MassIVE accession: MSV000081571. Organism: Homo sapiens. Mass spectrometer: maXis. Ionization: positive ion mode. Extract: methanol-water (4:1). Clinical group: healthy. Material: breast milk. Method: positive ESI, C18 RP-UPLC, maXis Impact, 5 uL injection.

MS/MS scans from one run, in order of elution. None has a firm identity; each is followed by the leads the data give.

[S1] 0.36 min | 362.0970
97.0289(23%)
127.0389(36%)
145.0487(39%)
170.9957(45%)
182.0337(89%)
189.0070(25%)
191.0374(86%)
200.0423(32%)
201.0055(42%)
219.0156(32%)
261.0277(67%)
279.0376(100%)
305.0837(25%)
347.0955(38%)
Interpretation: Losses from the precursor: C6H12O6 to 182.0337. By mass alone: 127.0389 C6H7O3+, 97.0289 C5H5O2+.

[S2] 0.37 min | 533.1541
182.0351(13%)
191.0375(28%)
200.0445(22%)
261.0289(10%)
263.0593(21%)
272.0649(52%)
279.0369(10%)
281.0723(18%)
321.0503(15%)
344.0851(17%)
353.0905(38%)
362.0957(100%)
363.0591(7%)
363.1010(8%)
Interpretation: Losses from the precursor: C6H12O6 to 353.0905. Ranked ion formulas (unconfirmed): C20H29N4O11S+ 0.13.

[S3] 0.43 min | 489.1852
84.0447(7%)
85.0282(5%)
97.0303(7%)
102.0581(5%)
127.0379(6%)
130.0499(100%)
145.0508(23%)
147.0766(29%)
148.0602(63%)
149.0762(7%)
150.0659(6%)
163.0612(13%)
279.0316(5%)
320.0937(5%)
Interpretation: By mass alone: 147.0766 C5H11N2O3+, 130.0499 C5H8NO3+, 85.0282 C4H5O2+, 84.0447 C4H6NO+.

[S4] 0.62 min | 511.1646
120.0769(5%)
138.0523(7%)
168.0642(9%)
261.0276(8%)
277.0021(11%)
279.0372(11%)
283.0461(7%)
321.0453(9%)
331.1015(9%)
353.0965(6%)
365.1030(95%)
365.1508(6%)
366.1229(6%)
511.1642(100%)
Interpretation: Ion formula C18H32NaO15+; adduct and structure open. This scan alone may not settle the call.

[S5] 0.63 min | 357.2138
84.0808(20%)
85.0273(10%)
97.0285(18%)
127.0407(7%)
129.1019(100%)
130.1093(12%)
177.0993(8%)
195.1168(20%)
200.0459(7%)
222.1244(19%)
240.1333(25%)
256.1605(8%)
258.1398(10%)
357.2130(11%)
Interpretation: C16H29N4O5+; most likely C16H28N4O5 as [M+H]+. No structure assigned. This scan alone may not settle the call.
Peaks: 357.2130 C16H29N4O5+ precursor | 240.1333 C11H18N3O3+ | 222.1244 C11H16N3O2+ | 129.1019 C6H13N2O+ | 97.0285 C5H5O2+ | 84.0808 C5H10N+

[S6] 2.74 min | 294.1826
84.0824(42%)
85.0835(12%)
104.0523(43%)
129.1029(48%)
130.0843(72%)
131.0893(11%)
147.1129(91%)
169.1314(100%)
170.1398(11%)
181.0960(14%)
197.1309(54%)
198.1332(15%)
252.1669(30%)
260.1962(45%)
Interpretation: By mass alone: 147.1129 C6H15N2O2+, 129.1029 C6H13N2O+.

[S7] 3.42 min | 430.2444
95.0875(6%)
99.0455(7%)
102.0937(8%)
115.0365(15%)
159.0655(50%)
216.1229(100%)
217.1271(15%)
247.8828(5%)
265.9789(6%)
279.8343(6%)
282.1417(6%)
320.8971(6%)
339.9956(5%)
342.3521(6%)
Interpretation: Tentative composition C21H36NO8+. This scan alone may not settle the call.
Peaks: 216.1229 C10H18NO4+ | 159.0655 C7H11O4+

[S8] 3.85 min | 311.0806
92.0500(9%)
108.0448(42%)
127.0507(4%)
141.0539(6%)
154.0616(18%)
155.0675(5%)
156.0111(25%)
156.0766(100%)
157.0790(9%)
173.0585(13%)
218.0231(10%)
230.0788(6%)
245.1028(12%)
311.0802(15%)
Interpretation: [M+H]+ of C12H14N4O4S, probably Sulfadimethoxine, COc1cc(NS(=O)(=O)c2ccc(N)cc2)nc(OC)n1. Class: Benzene and substituted derivatives.
Candidates for C12H14N4O4S [M+H]+, with the chance of each: 0.78 Sulfadimethoxine, COc1cc(NS(=O)(=O)c2ccc(N)cc2)nc(OC)n1 | 0.09 sulphamoprine, COc1cc(OC)nc(NS(=O)(=O)c2ccc(N)cc2)n1 | 0.05 Sulfadoxine, COc1ncnc(NS(=O)(=O)c2ccc(N)cc2)c1OC | 0.08 something else
Peaks: 311.0802 C12H15N4O4S+ precursor | 245.1028 C12H13N4O2+ (H2O2S lost) | 218.0231 C6H8N3O4S+ (piece *S(=O)(=O)Nc1cc(OC)nc(OC)n1) | 173.0585 C9H7N3O+• | 156.0766 C6H10N3O2+ (piece *Nc1cc(OC)nc(OC)n1) | 156.0111 C6H6NO2S+ (piece *S(=O)(=O)c1ccc(N)cc1) | 154.0616 C6H8N3O2+ (piece *Nc1cc(OC)nc(OC)n1) | 141.0539 C7H9O3+ | 108.0448 C6H6NO+ | 92.0500 C6H6N+ (piece *c1ccc(N)cc1)

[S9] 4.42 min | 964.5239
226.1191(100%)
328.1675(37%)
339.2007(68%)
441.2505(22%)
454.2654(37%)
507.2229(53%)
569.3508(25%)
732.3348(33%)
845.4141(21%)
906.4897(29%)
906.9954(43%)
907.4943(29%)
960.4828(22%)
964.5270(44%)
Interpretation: No annotation.

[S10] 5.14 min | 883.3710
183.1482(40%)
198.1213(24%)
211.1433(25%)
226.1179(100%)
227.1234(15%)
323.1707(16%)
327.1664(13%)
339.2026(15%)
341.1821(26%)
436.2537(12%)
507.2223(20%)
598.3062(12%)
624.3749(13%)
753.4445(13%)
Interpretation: Unassigned.

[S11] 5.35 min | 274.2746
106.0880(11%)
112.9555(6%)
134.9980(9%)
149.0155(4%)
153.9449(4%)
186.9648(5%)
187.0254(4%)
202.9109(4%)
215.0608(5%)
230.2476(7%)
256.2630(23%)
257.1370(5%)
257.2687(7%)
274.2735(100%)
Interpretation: Tentative composition C16H36NO2+.

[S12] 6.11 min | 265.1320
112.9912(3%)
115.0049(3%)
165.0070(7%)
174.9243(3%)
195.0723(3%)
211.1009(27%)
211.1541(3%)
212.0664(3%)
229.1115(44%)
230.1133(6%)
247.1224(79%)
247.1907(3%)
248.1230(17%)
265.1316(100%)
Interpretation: Losses from the precursor: H2O to 247.1224, 2 H2O to 229.1115, 3 H2O to 211.1009.

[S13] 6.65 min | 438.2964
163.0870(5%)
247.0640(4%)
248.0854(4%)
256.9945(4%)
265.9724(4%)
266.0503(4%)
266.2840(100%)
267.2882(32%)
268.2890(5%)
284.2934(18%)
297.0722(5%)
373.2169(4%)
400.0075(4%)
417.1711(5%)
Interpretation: Likely the lipid LPE O-16:1 (C21H44NO6P, [M+H]+). This scan alone may not settle the call.
Peaks: 284.2934 C18H38NO+ | 266.2840 C18H36N+

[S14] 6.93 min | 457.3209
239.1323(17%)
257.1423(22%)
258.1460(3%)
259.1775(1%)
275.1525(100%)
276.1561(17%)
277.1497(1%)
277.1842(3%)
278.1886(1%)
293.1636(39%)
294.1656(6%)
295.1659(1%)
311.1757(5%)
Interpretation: Ranked ion formulas (unconfirmed): C23H45N4O3S+ 0.20.

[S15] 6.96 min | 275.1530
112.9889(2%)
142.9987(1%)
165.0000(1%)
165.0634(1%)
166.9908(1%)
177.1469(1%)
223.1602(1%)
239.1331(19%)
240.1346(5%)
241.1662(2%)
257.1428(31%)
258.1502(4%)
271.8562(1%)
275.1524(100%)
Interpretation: Losses from the precursor: H2O to 257.1428, 2 H2O to 239.1331.

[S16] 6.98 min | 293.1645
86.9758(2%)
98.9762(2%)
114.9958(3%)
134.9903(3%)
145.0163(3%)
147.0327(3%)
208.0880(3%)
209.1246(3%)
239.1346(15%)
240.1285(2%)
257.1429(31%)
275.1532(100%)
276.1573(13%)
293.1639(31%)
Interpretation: Losses from the precursor: H2O to 275.1532, 2 H2O to 257.1429.

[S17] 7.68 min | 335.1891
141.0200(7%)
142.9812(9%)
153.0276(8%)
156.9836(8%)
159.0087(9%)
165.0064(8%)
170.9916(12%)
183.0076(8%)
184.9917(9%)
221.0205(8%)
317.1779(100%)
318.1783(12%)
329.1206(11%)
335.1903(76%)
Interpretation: Losses from the precursor: H2O to 317.1779.

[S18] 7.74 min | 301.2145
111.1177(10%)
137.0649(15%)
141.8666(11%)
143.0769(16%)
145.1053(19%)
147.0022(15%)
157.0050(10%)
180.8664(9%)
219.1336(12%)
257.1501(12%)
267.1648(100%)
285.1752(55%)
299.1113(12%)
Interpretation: Tentative composition C20H29O2+. This scan alone may not settle the call. Some main peaks are unassigned, so the spectrum may be mixed.

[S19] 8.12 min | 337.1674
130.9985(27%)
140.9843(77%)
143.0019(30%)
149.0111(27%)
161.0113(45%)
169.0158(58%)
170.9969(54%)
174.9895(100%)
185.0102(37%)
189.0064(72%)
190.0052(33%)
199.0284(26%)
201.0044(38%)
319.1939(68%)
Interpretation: Reads as metal adduct ion. This scan alone may not settle the call.

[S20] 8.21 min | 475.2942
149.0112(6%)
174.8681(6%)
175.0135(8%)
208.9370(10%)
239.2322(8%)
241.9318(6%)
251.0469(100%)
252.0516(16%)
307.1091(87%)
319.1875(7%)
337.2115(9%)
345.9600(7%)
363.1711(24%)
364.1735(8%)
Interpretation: C28H44O4P+; most likely C28H43O4P as [M+H]+. No structure assigned. This scan alone may not settle the call.
Candidates for C28H43O4P [M+H]+, with the chance of each: 0.47 bis(2,4-ditert-butylphenyl) hydrogen phosphate, CC(C)(C)c1ccc(OP(=O)(O)Oc2ccc(C(C)(C)C)cc2C(C)(C)C)c(C(C)(C)C)c1 | 0.53 something else
Peaks: 363.1711 C20H28O4P+ | 307.1091 C16H20O4P+ | 251.0469 C12H12O4P+

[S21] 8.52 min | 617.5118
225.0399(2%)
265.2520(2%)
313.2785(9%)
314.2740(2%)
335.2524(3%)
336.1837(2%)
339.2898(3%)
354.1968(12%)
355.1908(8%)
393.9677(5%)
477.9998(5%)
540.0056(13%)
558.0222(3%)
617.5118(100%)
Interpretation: Ion formula C37H70NaO5+; adduct and structure open. This scan alone may not settle the call.

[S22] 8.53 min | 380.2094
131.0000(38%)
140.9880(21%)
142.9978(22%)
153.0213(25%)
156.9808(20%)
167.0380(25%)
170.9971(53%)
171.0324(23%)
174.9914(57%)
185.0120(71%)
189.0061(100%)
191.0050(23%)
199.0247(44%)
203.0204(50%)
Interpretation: Reads as metal adduct ion.

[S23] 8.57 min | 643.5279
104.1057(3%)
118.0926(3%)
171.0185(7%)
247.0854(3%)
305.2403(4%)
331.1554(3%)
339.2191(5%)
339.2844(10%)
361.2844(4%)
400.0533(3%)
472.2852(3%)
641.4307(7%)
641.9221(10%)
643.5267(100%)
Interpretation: Tentative composition C39H72NaO5+. This scan alone may not settle the call.

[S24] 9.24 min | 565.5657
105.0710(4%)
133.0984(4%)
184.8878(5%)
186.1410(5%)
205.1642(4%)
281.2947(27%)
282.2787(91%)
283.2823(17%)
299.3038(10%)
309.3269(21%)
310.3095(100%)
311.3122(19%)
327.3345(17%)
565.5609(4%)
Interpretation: [M+H]+ of C36H72N2O2; probably N-[2-(hexadecanoylamino)ethyl]octadecanamide, CCCCCCCCCCCCCCCCCC(=O)NCCNC(=O)CCCCCCCCCCCCCCC or a near isomer. This scan alone may not settle the call.
Candidates for C36H72N2O2 [M+H]+, with the chance of each: 0.74 N-[2-(hexadecanoylamino)ethyl]octadecanamide, CCCCCCCCCCCCCCCCCC(=O)NCCNC(=O)CCCCCCCCCCCCCCC | 0.26 something else
Peaks: 565.5609 C36H73N2O2+ precursor | 310.3095 C20H40NO+ | 309.3269 C20H41N2+ | 282.2787 C18H36NO+ | 281.2947 C18H37N2+

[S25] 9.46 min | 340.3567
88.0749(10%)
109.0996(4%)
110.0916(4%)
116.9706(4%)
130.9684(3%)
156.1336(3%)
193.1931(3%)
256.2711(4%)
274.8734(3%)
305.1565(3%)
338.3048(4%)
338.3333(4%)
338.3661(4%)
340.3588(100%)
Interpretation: Tentative composition C22H46NO+. This scan alone may not settle the call.

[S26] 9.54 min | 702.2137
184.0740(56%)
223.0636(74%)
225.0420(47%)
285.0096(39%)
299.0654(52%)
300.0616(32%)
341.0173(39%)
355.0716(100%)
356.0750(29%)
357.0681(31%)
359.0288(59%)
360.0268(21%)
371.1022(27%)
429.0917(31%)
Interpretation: Reads as siloxane background ion.

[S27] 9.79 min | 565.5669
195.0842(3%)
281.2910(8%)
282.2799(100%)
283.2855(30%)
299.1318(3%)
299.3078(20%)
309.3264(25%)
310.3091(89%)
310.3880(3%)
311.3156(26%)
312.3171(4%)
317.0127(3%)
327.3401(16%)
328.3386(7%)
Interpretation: [M+H]+ of C36H72N2O2; probably N-[2-(hexadecanoylamino)ethyl]octadecanamide, CCCCCCCCCCCCCCCCCC(=O)NCCNC(=O)CCCCCCCCCCCCCCC or a near isomer.
Candidates for C36H72N2O2 [M+H]+, with the chance of each: 0.73 N-[2-(hexadecanoylamino)ethyl]octadecanamide, CCCCCCCCCCCCCCCCCC(=O)NCCNC(=O)CCCCCCCCCCCCCCC | 0.27 something else
Peaks: 310.3091 C20H40NO+ | 309.3264 C20H41N2+ | 282.2799 C18H36NO+

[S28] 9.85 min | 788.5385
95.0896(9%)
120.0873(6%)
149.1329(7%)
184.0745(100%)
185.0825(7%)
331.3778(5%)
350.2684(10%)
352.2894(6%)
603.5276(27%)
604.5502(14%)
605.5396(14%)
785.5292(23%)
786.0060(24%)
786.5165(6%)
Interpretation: Ion formula C42H79NO10P+; adduct and structure open. This scan alone may not settle the call.

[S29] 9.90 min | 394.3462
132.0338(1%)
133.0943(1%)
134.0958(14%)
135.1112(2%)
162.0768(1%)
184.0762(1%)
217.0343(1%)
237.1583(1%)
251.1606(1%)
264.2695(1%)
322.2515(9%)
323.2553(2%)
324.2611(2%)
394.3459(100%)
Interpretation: C28H44N+; most likely C28H43N as [M+H]+. No structure assigned. Class: Benzene and substituted derivatives. This scan alone may not settle the call.
Candidates for C28H43N [M+H]+, with the chance of each: 0.30 DODPA, CC(C)(C)CC(C)(C)c1ccc(Nc2ccc(C(C)(C)CC(C)(C)C)cc2)cc1 | 0.11 CCCCCC(C)(C)c1ccc(Nc2ccc(C(C)(C)CCCCC)cc2)cc1 | 0.04 CCC(C)(C)C(C)(C)c1ccc(Nc2ccc(C(C)(C)C(C)(C)CC)cc2)cc1 | 0.55 something else
Peaks: 394.3459 C28H44N+ precursor | 322.2515 C23H32N+ (C5H12 lost) | 264.2695 C18H34N+ | 134.0958 C9H12N+
